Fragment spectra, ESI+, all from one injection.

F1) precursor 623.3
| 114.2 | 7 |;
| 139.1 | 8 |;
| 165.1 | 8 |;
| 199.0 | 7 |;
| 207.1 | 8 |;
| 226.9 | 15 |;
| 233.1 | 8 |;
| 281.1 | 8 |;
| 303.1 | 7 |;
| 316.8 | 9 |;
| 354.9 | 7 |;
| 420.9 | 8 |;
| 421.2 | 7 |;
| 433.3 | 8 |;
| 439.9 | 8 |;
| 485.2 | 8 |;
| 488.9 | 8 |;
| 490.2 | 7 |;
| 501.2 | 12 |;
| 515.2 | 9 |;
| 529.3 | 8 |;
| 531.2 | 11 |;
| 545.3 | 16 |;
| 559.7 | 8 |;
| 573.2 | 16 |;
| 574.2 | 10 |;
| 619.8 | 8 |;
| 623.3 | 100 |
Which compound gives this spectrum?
Ion C36H39N4O6+, likely [M+H]+ of C36H38N4O6; structure open. Likely class: Tetrapyrroles and derivatives. A better scan would help confirm this. Elutes at 9.2 min.

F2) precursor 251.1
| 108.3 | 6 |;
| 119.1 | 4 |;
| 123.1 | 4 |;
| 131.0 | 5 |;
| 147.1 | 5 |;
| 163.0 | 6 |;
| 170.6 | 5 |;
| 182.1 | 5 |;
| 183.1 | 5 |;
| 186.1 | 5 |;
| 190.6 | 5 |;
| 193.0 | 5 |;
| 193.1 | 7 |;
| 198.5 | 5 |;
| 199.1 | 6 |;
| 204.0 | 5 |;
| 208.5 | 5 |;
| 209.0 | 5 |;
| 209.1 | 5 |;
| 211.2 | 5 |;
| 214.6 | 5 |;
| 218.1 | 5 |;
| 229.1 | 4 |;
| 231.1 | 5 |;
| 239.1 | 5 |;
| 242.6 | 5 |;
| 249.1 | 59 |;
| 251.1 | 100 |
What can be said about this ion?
Best ion formula, uncertain: C12H20NaO4+. A better scan would help confirm this. Elutes at 2.9 min.

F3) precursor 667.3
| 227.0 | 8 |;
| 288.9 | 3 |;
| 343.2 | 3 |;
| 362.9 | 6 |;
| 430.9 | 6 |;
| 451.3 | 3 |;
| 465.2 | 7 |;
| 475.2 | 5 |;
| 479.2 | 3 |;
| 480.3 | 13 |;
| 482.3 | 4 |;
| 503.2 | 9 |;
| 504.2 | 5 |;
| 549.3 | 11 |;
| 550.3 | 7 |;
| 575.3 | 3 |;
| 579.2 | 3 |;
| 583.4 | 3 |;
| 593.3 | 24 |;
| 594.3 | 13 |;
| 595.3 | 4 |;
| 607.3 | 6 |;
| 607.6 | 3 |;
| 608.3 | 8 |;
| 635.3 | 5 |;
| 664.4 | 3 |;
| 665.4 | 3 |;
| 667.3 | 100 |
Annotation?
Ion C38H43N4O7+, likely [M+H]+ of C38H42N4O7; structure open. A better scan would help confirm this. Elutes at 10.4 min.
Ranked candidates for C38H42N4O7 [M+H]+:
COC(=O)CCC1=C(C)c2cc3[nH]c(cc4nc(cc5[nH]c(cc1n2)c(C)c5CCC(=O)OC)C(CCC(=O)OC)=C4C)c(C)c3C(C)=O 0.16
C=Cc1c2[nH]c(c1C)C=C1N=C(C(=C(O)C(=O)OC)C3=NC(=CC4=NC(=C2)C(C)=C4CC)C(C)=C3C(=O)OC)C(CCC(=O)OCC)C1C 0.04
CCC1=C(C)C2=NC1=CC1=C(C)C3=C(O)C(C)(C(=O)OC)C(=C4NC(=CC5=NC(=C2)C(CC(=O)OC)=C5C)C(C)C4CCC(=O)OC)C3=N1 0.03
not listed 0.77

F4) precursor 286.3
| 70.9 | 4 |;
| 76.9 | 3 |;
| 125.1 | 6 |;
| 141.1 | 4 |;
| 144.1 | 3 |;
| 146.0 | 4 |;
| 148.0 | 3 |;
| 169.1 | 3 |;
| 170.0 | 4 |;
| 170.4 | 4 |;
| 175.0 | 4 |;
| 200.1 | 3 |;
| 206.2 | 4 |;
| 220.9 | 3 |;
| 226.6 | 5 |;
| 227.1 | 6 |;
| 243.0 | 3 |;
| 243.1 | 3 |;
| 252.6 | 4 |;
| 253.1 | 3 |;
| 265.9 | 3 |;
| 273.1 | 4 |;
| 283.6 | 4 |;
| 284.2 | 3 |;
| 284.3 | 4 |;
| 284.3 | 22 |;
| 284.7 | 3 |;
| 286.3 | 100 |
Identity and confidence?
Composition C18H40NO+; not identified further. A better scan would help confirm this. Elutes at 7.3 min.

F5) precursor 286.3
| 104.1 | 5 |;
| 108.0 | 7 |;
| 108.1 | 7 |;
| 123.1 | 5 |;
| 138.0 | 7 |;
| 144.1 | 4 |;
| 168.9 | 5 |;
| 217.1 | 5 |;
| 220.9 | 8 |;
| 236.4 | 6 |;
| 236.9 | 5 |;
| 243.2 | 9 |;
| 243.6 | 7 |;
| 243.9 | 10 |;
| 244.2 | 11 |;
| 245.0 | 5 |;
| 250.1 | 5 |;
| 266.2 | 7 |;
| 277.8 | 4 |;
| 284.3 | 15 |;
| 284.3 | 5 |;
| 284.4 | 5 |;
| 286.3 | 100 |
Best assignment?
Composition C18H40NO+; not identified further. A better scan would help confirm this. Elutes at 9.4 min.

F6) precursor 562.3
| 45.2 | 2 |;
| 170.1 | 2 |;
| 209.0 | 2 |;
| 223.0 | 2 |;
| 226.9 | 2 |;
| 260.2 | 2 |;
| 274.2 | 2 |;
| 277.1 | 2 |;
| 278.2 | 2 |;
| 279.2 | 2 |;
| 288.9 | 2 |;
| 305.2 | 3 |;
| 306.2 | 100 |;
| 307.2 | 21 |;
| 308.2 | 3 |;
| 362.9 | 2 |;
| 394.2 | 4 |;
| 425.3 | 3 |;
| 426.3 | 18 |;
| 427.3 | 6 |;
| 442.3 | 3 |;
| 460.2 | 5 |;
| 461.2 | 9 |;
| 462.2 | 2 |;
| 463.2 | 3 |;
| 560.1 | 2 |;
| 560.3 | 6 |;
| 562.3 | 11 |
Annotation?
Best ion formula, uncertain: C27H48NO11+. This spectrum alone may not be enough to confirm it. Elutes at 9.0 min.

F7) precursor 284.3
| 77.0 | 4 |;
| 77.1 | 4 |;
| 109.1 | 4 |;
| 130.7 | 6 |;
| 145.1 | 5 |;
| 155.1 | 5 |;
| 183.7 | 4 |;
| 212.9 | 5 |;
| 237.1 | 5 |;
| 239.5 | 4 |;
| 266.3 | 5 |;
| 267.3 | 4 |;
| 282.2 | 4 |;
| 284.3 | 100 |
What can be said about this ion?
Best ion formula, uncertain: C18H38NO+. A better scan would help confirm this. Elutes at 10.5 min.

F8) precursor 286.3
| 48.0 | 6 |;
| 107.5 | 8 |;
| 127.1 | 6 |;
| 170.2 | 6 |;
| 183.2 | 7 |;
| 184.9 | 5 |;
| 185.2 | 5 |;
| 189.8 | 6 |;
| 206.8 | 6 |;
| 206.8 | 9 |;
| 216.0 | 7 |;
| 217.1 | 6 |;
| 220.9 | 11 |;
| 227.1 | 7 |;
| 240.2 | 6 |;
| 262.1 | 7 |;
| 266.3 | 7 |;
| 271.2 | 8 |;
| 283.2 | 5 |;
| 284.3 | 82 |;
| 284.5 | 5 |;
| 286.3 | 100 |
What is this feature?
Best ion formula, uncertain: C18H40NO+. A better scan would help confirm this. Elutes at 10.2 min.

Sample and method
Organism or sample type: Cyanobacteria
Instrument: maXis
Preparation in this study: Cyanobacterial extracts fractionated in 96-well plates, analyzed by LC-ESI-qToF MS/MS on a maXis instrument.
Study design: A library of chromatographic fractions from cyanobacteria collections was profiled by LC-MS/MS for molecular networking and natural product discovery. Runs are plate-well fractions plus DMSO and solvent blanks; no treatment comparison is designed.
This injection: method: LC-ESI-qToF MS/MS, maXis
Project: Cyanobacteria
Accession: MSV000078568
